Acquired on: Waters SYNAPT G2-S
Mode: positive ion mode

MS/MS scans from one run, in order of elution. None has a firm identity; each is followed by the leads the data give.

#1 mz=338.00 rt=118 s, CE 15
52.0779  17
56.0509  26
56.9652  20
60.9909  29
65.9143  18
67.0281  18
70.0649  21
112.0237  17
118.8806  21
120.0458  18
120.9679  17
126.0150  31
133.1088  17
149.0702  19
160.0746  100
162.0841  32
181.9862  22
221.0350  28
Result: No annotation.

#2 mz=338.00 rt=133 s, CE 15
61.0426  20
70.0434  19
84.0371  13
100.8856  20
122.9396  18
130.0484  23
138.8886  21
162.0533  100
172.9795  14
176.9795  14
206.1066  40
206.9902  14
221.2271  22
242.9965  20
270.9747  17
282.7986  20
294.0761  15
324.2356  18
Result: Unassigned.

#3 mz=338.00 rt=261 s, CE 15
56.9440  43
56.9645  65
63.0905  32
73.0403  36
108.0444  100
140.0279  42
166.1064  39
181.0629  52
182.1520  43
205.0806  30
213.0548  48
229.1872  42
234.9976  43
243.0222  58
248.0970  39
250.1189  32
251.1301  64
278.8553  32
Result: Unassigned.

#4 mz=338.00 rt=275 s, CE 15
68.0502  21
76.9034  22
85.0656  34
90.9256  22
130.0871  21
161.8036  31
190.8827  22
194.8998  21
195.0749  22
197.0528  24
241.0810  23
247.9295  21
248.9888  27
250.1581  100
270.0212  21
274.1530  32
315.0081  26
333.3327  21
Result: No annotation.

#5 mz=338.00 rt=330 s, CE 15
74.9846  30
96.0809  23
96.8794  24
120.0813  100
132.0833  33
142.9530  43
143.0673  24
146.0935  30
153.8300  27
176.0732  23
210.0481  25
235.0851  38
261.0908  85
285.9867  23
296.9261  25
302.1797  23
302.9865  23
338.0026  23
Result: Unknown.

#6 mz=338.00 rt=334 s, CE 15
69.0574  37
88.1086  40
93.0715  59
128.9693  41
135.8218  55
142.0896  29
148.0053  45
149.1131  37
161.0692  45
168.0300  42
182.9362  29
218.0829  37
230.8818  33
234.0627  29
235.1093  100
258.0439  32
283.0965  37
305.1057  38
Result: Unknown.

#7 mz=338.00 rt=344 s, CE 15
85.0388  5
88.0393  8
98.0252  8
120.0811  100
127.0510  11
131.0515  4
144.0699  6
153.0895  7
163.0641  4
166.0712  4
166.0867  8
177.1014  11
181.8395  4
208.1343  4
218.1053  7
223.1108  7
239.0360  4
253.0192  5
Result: Not annotated.

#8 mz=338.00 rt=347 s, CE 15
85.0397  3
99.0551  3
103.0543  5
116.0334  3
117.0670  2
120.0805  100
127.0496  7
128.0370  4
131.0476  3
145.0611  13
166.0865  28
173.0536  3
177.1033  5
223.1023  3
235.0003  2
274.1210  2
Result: No confident match or formula.

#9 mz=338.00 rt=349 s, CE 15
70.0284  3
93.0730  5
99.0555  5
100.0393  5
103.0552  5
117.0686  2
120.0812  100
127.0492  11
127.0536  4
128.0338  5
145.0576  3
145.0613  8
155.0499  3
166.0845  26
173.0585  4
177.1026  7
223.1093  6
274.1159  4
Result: Unknown.

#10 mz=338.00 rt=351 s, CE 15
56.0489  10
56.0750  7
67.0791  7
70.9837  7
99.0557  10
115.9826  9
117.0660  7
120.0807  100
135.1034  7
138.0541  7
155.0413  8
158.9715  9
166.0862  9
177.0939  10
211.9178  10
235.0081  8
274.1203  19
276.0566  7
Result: Unknown.

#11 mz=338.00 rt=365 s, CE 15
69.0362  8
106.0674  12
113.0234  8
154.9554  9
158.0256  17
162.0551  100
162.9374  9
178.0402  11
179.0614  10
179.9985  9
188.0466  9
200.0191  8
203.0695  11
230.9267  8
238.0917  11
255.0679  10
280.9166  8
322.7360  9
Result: Not annotated.

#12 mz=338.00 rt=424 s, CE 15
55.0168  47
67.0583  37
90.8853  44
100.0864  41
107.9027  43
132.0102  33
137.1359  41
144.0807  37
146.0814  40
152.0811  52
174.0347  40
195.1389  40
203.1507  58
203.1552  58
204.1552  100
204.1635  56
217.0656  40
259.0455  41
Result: Unknown.

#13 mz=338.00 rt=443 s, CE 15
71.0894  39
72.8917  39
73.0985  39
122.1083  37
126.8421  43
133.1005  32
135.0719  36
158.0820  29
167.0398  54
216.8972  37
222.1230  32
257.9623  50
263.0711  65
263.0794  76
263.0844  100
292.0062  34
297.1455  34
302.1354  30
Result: Unknown.

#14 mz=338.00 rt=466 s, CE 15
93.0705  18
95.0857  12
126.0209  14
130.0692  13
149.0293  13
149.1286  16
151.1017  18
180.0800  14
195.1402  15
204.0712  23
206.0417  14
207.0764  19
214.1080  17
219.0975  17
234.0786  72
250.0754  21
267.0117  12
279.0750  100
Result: No annotation.

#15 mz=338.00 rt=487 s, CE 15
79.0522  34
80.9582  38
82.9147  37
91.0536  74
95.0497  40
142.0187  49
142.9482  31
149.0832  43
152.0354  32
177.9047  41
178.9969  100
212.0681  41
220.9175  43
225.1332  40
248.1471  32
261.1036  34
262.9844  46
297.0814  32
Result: Unassigned.

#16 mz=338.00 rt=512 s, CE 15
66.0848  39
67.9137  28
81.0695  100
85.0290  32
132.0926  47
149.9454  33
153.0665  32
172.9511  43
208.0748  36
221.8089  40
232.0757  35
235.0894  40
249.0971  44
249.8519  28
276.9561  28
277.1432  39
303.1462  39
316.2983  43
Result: No annotation.

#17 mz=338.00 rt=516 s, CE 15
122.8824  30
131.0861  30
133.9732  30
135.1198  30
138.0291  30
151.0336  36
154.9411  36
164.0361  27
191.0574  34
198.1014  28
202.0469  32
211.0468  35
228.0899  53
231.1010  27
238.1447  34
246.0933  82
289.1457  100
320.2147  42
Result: No confident match or formula.

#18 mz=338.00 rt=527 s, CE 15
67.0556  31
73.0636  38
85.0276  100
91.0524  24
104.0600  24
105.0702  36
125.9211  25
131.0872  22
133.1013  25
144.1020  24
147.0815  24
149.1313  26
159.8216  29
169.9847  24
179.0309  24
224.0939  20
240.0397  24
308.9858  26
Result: Not annotated.

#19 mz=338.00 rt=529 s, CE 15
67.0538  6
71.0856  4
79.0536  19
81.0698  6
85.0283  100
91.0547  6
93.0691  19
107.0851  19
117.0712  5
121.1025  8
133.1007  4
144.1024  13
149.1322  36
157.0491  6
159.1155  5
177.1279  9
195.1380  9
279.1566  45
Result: No annotation.

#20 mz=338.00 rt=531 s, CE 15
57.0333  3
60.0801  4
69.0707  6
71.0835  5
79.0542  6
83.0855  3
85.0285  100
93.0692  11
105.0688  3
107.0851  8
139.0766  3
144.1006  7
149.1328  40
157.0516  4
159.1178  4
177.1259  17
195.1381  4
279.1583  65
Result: Unknown.

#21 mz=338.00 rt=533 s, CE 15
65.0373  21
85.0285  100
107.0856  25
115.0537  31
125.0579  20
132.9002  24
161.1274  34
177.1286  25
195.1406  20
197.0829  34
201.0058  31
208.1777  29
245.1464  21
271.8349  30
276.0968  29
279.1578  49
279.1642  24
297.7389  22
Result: No annotation.

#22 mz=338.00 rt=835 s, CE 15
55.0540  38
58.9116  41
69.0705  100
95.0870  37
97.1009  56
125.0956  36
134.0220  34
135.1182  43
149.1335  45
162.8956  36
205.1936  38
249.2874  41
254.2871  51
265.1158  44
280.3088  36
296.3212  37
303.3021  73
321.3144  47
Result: Unassigned.

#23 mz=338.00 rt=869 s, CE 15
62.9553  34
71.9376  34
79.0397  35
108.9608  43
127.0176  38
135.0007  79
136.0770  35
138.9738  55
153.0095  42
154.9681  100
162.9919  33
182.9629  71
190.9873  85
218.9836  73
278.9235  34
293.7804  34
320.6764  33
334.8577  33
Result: No annotation.
